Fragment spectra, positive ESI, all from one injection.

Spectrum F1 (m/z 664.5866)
Weak [up to 10%]: 95.091; 136.004; 198.187; 205.105; 210.784; 270.983; 286.131; 310.330; 334.332; 335.257; 336.943; 337.096; 337.200; 337.916; 338.117; 339.277; 347.131; 347.288; 348.298; 351.013; 352.310; 356.302; 366.279; 367.813; 388.298; 502.961; 503.463; 503.964; 510.937; 511.435; 625.482; 661.520 | Medium [10 to 40%]: 338.270 [C20H36NO3+]; 351.304 | Strong [over 40%]: 337.271; 350.302
-> Best ion formula, uncertain: C39H79NNaO5+. Confidence 0.50. Observed at 717 s.

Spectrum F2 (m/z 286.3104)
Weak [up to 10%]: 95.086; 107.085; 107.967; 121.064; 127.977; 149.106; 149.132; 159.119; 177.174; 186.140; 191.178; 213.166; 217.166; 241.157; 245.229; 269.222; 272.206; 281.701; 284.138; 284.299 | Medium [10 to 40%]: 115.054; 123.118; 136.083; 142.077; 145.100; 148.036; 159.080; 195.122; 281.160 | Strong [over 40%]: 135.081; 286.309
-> Best ion formula, uncertain: C18H40NO+. A better scan would help confirm this. Observed at 719 s.

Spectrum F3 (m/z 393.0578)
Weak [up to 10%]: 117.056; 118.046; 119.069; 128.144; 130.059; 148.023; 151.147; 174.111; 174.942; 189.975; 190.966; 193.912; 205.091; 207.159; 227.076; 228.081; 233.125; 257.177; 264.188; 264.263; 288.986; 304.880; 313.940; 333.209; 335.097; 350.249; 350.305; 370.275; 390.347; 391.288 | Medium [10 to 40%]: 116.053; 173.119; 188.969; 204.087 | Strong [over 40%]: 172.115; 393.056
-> By mass alone: 128.144 C8H18N+, 119.069 C5H11O3+. Formula: undetermined. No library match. Observed at 722 s.

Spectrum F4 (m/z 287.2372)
Weak [up to 10%]: 107.084 [C8H11+]; 111.113; 115.052 [C9H7+]; 117.070 [C9H9+]; 123.119; 131.083; 133.066; 137.079; 138.141; 139.146; 141.161; 146.071; 161.102; 173.126; 179.081; 179.150; 179.174; 185.132 [C14H17+]; 186.127; 217.110; 258.865; 265.030; 266.253; 268.299; 285.220 | Medium [10 to 40%]: 136.083; 137.136; 287.236 [precursor] | Strong [over 40%]: 135.080 [C9H11O+]
-> Composition C20H31O+; not identified further. A better scan would help confirm this. Confidence 0.92. Observed at 729 s.

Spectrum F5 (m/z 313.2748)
Weak [up to 10%]: 123.118 [C9H15+]; 175.149; 177.163; 179.172; 195.173 [C13H23O+]; 213.178; 218.852; 301.256 | Medium [10 to 40%]: 111.081 [C7H11O+]; 113.097 [C7H13O+]; 125.133 [C9H17+]; 133.103; 134.108; 135.114; 141.126 [C9H17O+]; 150.834; 153.127 [C10H17O+]; 161.131 [C12H17+]; 165.126 [C11H17O+]; 167.150; 170.127; 171.133; 179.144; 183.130; 189.164; 199.172; 212.208; 235.242 [C17H31+]; 245.224 [C18H29+]; 249.260 [C18H33+]; 263.239 [C18H31O+]; 265.252 [C18H33O+]; 281.248 [C18H33O2+] | Strong [over 40%]: 253.253 [C17H33O+]; 299.259 [C18H35O3+]; 300.258
-> Best ion formula, uncertain: C19H37O3+. Confidence 0.57. Observed at 732 s.
Ranked candidates for C19H36O3 [M+H]+: Methyl 10-oxooctadecanoate, CCCCCCCCC(=O)CCCCCCCCC(=O)OC (0.07); Methyl 12-oxooctadecanoate, CCCCCCC(=O)CCCCCCCCCCC(=O)OC (0.04); none of these (0.89)

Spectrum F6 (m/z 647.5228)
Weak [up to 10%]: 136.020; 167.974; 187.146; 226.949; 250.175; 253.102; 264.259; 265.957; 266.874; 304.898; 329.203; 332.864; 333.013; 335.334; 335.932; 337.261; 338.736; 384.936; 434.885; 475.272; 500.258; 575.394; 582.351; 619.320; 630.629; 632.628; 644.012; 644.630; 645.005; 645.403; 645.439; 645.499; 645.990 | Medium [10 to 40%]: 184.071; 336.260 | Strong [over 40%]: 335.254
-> C38H72NaO6+; most likely C19H36O3 as [2M+Na]+. No structure assigned. Class: Fatty Acyls. This ion alone may not settle the call. Confidence 0.83. Observed at 732 s.

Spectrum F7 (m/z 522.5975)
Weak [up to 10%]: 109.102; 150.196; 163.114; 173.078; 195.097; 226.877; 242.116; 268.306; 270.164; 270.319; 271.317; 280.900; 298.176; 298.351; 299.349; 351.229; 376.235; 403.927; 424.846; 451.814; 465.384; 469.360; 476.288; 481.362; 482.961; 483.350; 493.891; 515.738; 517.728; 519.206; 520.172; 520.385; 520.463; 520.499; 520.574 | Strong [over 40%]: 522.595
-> Best ion formula, uncertain: C36H76N+. A better scan would help confirm this. Observed at 733 s.

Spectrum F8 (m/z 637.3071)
Weak [up to 10%]: 135.001; 147.116 [C11H15+]; 148.115; 164.013; 176.019; 204.089; 227.906; 228.045; 239.048; 240.043; 243.080; 248.108; 261.993; 296.107; 311.287; 313.115; 338.030; 348.218; 351.170; 352.880; 393.888; 395.100 [C15H25O8P2+]; 450.145; 526.183; 528.182; 583.240; 634.874; 635.441 | Medium [10 to 40%]: 393.084 [C15H23O8P2+]; 394.092; 469.110; 525.180 [C25H35O8P2+]; 581.240 [C29H43O8P2+]; 582.253 | Strong [over 40%]: 337.019; 637.304 [precursor]
-> Best ion formula, uncertain: C33H51O8P2+. Confidence 0.58. Observed at 735 s.
Ranked candidates for C33H50O8P2 [M+H]+: CC(C)(C)c1ccc(OP2(=O)OCC3(CO2)COP(=O)(Oc2ccc(C(C)(C)C)cc2C(C)(C)C)OC3)c(C(C)(C)C)c1 (0.47); none of these (0.53)

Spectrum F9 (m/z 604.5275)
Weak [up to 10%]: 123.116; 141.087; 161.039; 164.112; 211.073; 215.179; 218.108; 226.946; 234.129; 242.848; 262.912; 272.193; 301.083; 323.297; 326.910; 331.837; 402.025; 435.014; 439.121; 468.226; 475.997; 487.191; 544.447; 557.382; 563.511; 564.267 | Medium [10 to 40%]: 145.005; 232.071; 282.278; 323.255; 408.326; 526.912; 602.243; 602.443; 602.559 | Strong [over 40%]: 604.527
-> Best ion formula, uncertain: C36H71NNaO4+. This ion alone may not settle the call. Observed at 735 s.

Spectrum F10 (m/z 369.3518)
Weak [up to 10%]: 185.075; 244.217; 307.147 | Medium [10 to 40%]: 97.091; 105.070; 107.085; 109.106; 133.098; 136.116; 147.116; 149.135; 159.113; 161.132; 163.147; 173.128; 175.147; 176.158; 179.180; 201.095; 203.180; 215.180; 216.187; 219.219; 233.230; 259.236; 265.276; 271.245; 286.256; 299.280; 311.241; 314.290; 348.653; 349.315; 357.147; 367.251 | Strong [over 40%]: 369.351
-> Composition C27H45+; not identified further. A better scan would help confirm this. Observed at 739 s.

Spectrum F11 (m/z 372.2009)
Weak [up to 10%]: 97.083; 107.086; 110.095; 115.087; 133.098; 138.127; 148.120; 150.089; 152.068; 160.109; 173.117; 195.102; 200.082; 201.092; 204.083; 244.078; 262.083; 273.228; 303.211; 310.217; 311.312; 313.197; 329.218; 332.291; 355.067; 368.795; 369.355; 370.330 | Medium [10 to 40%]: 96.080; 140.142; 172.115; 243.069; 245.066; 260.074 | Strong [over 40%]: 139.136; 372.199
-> By mass alone: 115.087 C5H11N2O+, 107.086 C8H11+. Formula: undetermined. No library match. Observed at 741 s.

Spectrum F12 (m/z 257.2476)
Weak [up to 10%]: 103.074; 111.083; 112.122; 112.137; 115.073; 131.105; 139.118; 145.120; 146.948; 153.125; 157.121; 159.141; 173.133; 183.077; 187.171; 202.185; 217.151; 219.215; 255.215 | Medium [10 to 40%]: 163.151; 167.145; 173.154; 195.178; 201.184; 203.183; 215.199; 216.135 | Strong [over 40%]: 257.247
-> Best ion formula, uncertain: C16H33O2+. Observed at 742 s.

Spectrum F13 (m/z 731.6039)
Weak [up to 10%]: 111.115 [C8H15+]; 120.079 [C8H10N+]; 125.000 [C2H6O4P+]; 149.130 [C6H17N2O2+]; 150.126 [C10H16N+]; 184.891; 185.072; 193.090; 200.951; 226.955; 247.237 [C13H31N2O2+]; 301.206; 306.206 [C18H28NO3+]; 400.180; 401.196; 401.291; 403.335 [C23H48O3P+]; 406.278; 441.121; 462.264; 494.564 [C34H72N+]; 524.849; 590.543; 591.574; 592.565 [C38H74NO3+]; 595.828; 660.385; 684.495; 689.853; 727.530; 728.564; 729.624 | Medium [10 to 40%]: 393.325; 589.551; 731.602 [precursor] | Strong [over 40%]: 184.073 [C5H15NO4P+]
-> Best ion formula, uncertain: C41H84N2O6P+. Confidence 0.74. Observed at 742 s.

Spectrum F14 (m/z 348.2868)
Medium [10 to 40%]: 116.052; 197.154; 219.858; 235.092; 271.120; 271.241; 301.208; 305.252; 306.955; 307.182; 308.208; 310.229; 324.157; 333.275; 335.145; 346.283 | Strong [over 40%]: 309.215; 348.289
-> Best ion formula, uncertain: C20H39NNaO2+. This ion alone may not settle the call. Some main peaks are unassigned, so the spectrum may be mixed. Observed at 743 s.

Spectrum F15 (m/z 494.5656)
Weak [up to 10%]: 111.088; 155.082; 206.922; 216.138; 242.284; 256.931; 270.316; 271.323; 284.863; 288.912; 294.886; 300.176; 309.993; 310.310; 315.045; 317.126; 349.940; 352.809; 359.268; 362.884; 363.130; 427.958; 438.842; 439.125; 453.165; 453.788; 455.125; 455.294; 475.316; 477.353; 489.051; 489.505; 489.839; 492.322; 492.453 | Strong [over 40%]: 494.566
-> Best ion formula, uncertain: C34H72N+. A better scan would help confirm this. Observed at 747 s.

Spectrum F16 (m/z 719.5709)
Weak [up to 10%]: 184.996 [C2H6N2O6P+]; 244.986; 272.972; 306.276 [C20H36NO+]; 362.277; 377.248; 402.181; 537.389 [C28H58O7P+]; 564.547; 575.547; 577.937; 582.808; 585.117; 595.901; 612.765; 652.151; 700.816; 713.991; 716.892 | Medium [10 to 40%]: 124.998; 135.008; 185.076; 187.111 [C13H15O+]; 226.948; 256.256; 306.941; 307.206; 366.883; 454.284; 577.559; 578.549 [C37H72NO3+]; 626.862; 716.545; 717.608; 719.566 [precursor] | Strong [over 40%]: 184.072 [C5H15NO4P+]
-> Best ion formula, uncertain: C39H80N2O7P+. Confidence 0.57. Observed at 748 s.

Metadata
Sample origin: Streptococcus pneumoniae
Acquired on: maXis
Material: biofilm extract
Dataset: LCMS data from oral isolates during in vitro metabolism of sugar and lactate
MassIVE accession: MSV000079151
